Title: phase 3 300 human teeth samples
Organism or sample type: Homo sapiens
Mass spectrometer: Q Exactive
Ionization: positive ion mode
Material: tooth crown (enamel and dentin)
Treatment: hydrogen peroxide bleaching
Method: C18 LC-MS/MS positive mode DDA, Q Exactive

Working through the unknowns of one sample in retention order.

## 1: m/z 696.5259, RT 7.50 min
310.282 12
309.279 100 C20H37O2+
133.086 9 C6H13O3+
89.060 20 C4H9O2+
ID: Tentatively CCCCCCCCC=CCCCCCCCC(=O)OCCOCCOCCOCCOCCOCCOCCOCCOCCO or a related isomer (C36H70O11, [M+NH4]+). Likely class: Fatty Acyls.
Structure candidates for C36H70O11 [M+NH4]+, most likely first: CCCCCCCCC=CCCCCCCCC(=O)OCCOCCOCCOCCOCCOCCOCCOCCOCCO: 0.65 | something else: 0.35

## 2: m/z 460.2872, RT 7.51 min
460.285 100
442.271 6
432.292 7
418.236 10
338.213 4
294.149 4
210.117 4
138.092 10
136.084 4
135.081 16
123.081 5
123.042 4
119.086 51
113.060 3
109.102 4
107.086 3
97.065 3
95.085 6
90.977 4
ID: Precursor loses CO to 432.292. By mass alone: 138.092 C8H12NO+, 135.081 C9H11O+, 123.081 C8H11O+, 119.086 C9H11+, 113.060 C6H9O2+, 109.102 C8H13+, 107.086 C8H11+, 97.065 C6H9O+, 95.085 C7H11+.

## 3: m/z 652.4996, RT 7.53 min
311.286 2
310.282 38
309.279 100 C20H37O2+
133.086 8
95.086 2
89.060 16
ID: Tentatively CCCCCCCCC=CCCCCCCCC(=O)OCCOCCOCCOCCOCCOCCOCCOCCO or a related isomer (C34H66O10, [M+NH4]+).
Structure candidates for C34H66O10 [M+NH4]+, most likely first: CCCCCCCCC=CCCCCCCCC(=O)OCCOCCOCCOCCOCCOCCOCCOCCO: 0.59 | something else: 0.41

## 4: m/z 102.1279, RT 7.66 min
102.128 100 precursor
74.097 12 C4H12N+ (loss of C2H4)
72.081 1 C4H10N+ (loss of C2H6)
60.064 1
60.045 1
59.061 15
58.066 4 C3H8N+ (loss of C3H8)
56.050 1
ID: Ion formula C6H16N+; adduct and structure open. Likely class: Organonitrogen compounds.

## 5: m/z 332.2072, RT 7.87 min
229.792 4
184.889 5
169.086 12 C9H13O3+
167.107 6 C10H15O2+
149.060 100 C9H9O2+
131.063 4
123.081 7 C8H11O+
121.102 6 C9H13+
120.979 4
120.856 4
119.086 5 C9H11+
113.060 7 C6H9O2+
111.044 5 C6H7O2+
109.102 6 C8H13+
109.065 4 C7H9O+
107.967 38
105.034 6 C7H5O+
101.060 8 C5H9O2+
99.044 8 C5H7O2+
97.065 9 C6H9O+
95.085 5 C7H11+
74.097 5
ID: C16H30NO6+; most likely C16H26O6 as [M+NH4]+. No structure assigned. This scan alone may not settle the call.

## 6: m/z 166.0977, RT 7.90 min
166.098 31 precursor
150.103 3
149.083 5
148.087 11 C8H10N3+ (loss of H2O)
125.082 29
125.072 8 C6H9N2O+ (loss of C2H3N)
124.087 100 C6H10N3+ (loss of C2H2O)
124.051 2
123.092 3
122.071 3
111.092 3
109.076 4
107.060 4 C6H7N2+ (loss of C2H5NO)
97.076 3
83.061 11 C4H7N2+ (loss of C4H5NO)
83.024 8 C3H3N2O+ (loss of C5H9N)
81.045 2
80.948 7
59.061 7 C2H7N2+
56.050 3
ID: C8H12N3O+; most likely C8H11N3O as [M+H]+. No structure assigned.
Structure candidates for C8H11N3O [M+H]+, most likely first: N-(2,5-dimethylpyrimidin-4-yl)acetamide, CC(=O)Nc1nc(C)ncc1C (in silico): 0.09 | CC(=O)Nc1cnc(C)nc1C (in silico): 0.04 | CC(=O)Nc1nc(C)cnc1C (in silico): 0.04 | something else: 0.83

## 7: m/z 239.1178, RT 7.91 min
239.118 100 precursor
225.102 3 C14H13N2O+ (loss of CH2)
224.095 4 C14H12N2O+•
222.093 3
211.122 10 C14H15N2+ (loss of CO)
198.092 10 C13H12NO+ (loss of C2H3N)
163.075 3
160.076 6 C10H10NO+ (loss of C5H5N)
147.068 28 C9H9NO+•
146.060 40 C9H8NO+ (loss of C6H7N)
135.117 2
135.039 2
133.086 4
125.096 2
123.080 15 C8H11O+
121.101 6
118.065 6 C8H8N+
113.060 3
107.908 2
100.112 3
94.065 2 C6H8N+
89.060 15
80.050 2 C5H6N+
75.928 2
ID: C15H15N2O+; most likely C15H14N2O as [M+H]+. No structure assigned. This scan alone may not settle the call.
Structure candidates for C15H14N2O [M+H]+, most likely first: 1-methyl-3-(pyridin-4-ylmethyl)-3H-indol-2-one, CN1C(=O)C(Cc2ccncc2)c2ccccc21: 0.09 | 1-methyl-3-(pyridin-3-ylmethyl)-3H-indol-2-one, CN1C(=O)C(Cc2cccnc2)c2ccccc21: 0.03 | something else: 0.88

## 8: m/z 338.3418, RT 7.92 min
338.342 70 precursor
317.092 2
267.121 2
257.267 11
256.264 100 C16H34NO+ (loss of C6H10)
209.079 4
184.890 11
123.080 3
107.967 2
88.076 3
83.086 5 C6H11+
ID: Tentatively N-cyclohexylhexadecanamide, CCCCCCCCCCCCCCCC(=O)NC1CCCCC1 or a related isomer (C22H43NO, [M+H]+).
Structure candidates for C22H43NO [M+H]+, most likely first: N-cyclohexylhexadecanamide, CCCCCCCCCCCCCCCC(=O)NC1CCCCC1: 0.60 | something else: 0.40

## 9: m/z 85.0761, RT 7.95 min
85.076 100 precursor
68.050 23 C4H6N+ (loss of NH3)
60.897 3
58.066 8 C3H8N+ (loss of HCN)
56.050 5 C3H6N+ (loss of CH3N)
ID: C4H9N2+; most likely C4H8N2 as [M+H]+. No structure assigned.
Structure candidates for C4H8N2 [M+H]+, most likely first: 4-aminobutanenitrile, N#CCCCN: 0.06 | 2-methylpropane-1,3-diimine, CC(C=N)C=N: 0.04 | something else: 0.90

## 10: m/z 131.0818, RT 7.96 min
113.108 4
109.878 5
100.117 4
91.064 4
88.112 7
88.076 10 C4H10NO+ (loss of HNCO)
86.097 5
86.043 5
85.076 100 C4H9N2+ (loss of CH2O2)
85.040 13 C3H5N2O+ (loss of C2H6O)
74.946 4
74.097 10
72.081 18 C4H10N+ (loss of CHNO2)
70.065 8 C4H8N+ (loss of CH3NO2)
62.929 9
60.045 11 C2H6NO+ (loss of C3H5NO)
59.061 11 C2H7N2+ (loss of C3H4O2)
ID: C5H11N2O2+; most likely C5H10N2O2 as [M+H]+. No structure assigned. Likely class: Carboxylic acids and derivatives.
Structure candidates for C5H10N2O2 [M+H]+, most likely first: O=C(O)C1CCCNN1: 0.20 | 1-amino-l-proline, NN1CCCC1C(=O)O: 0.06 | piperazine-2-carboxylic acid, O=C(O)C1CNCCN1: 0.05 | something else: 0.69

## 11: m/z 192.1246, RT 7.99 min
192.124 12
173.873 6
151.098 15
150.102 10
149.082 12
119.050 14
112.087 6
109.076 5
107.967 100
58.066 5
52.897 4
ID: Ion formula C9H14N5+; adduct and structure open. This scan alone may not settle the call. Much of the strong signal is not assigned to this ion.

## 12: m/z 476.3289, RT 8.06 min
403.241 7 C24H36O3P+ (loss of C4H11N)
348.181 13
347.177 100 C20H28O3P+
292.118 3
291.115 38 C16H20O3P+
235.052 6 C12H12O3P+
101.060 2
97.065 2
57.070 4
ID: Tentatively bis(2,4-ditert-butylphenyl) hydrogen phosphite, CC(C)(C)c1ccc(OP(O)Oc2ccc(C(C)(C)C)cc2C(C)(C)C)c(C(C)(C)C)c1 (C28H43O3P, [M+NH4]+).
Structure candidates for C28H43O3P [M+NH4]+, most likely first: bis(2,4-ditert-butylphenyl) hydrogen phosphite, CC(C)(C)c1ccc(OP(O)Oc2ccc(C(C)(C)C)cc2C(C)(C)C)c(C(C)(C)C)c1: 0.57 | something else: 0.43

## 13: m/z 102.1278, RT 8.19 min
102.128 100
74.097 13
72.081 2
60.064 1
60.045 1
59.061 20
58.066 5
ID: Ion formula C6H16N+; adduct and structure open.

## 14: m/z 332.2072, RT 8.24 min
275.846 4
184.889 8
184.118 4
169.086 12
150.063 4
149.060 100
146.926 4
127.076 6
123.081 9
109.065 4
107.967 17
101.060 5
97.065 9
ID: Candidate ion formulas, none certain: C16H30NO6+ (63% of fragment height). Under C16H30NO6+: fragments: 169.086 C9H13O3+, 149.060 C9H9O2+, 127.076 C7H11O2+, 123.081 C8H11O+, 101.060 C5H9O2+, 97.065 C6H9O+.

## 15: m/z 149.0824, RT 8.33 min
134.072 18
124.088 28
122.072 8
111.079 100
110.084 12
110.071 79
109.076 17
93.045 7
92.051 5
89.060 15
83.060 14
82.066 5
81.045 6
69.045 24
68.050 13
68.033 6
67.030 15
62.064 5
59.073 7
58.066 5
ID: Ion formula probably C7H9N4+.

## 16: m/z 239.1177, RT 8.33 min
239.118 100 precursor
225.103 4 C14H13N2O+ (loss of CH2)
224.095 5 C14H12N2O+•
211.123 7 C14H15N2+ (loss of CO)
198.092 10 C13H12NO+ (loss of C2H3N)
163.112 4
163.074 3
161.096 4 C11H13O+ (loss of C4H2N2)
160.077 5 C10H10NO+ (loss of C5H5N)
147.068 25 C9H9NO+•
146.060 36 C9H8NO+ (loss of C6H7N)
133.086 3
123.081 20 C8H11O+
121.101 5
118.065 3 C8H8N+
117.935 2
113.060 3
105.033 4 C7H5O+
100.112 3
95.086 2 C7H11+
89.060 15
80.050 3 C5H6N+
59.049 2 C3H7O+
ID: Ion formula probably C15H15N2O+. This spectrum alone may not be enough to confirm it.
